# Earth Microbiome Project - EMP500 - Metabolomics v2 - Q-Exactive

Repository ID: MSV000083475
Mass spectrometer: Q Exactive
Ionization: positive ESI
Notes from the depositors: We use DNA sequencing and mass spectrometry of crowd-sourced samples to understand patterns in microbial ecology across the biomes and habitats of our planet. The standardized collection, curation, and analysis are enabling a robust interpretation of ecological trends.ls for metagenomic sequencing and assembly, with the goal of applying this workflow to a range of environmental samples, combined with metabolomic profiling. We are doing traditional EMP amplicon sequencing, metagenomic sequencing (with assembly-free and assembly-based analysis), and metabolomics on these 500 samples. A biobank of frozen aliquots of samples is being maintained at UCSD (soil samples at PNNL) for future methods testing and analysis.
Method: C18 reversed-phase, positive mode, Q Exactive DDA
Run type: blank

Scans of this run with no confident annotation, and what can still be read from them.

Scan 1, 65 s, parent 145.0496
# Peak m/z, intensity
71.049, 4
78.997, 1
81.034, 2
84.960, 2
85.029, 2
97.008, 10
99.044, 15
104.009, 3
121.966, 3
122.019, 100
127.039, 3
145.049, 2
Ion formula C6H9O4+; adduct and structure open. Some main peaks are unassigned, so the spectrum may be mixed.

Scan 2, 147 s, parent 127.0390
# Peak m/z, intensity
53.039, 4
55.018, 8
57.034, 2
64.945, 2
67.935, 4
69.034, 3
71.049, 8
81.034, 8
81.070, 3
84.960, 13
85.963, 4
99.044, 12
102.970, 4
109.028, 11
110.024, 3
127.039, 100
Ion formula C6H7O3+; adduct and structure open. This scan alone may not settle the call.
Assigned peaks: 127.039 = C6H7O3+ precursor | 109.028 = C6H5O2+ (H2O lost) | 99.044 = C5H7O2+ (CO lost) | 81.034 = C5H5O+ (CH2O2 lost) | 71.049 = C4H7O+ (C2O2 lost) | 69.034 = C4H5O+ (C2H2O2 lost) | 57.034 = C3H5O+ (C3H2O2 lost) | 55.018 = C3H3O+ (C3H4O2 lost) | 53.039 = C4H5+ (C2H2O3 lost)

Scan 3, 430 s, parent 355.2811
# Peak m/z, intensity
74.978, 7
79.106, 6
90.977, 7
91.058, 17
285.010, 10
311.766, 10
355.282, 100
Ion formula C19H40NaO4+; adduct and structure open. This ion alone may not settle the call.

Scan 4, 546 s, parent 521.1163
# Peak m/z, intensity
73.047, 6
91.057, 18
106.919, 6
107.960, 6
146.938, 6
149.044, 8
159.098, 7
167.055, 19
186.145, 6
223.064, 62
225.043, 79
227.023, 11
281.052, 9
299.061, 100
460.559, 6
Reads as siloxane background ion.
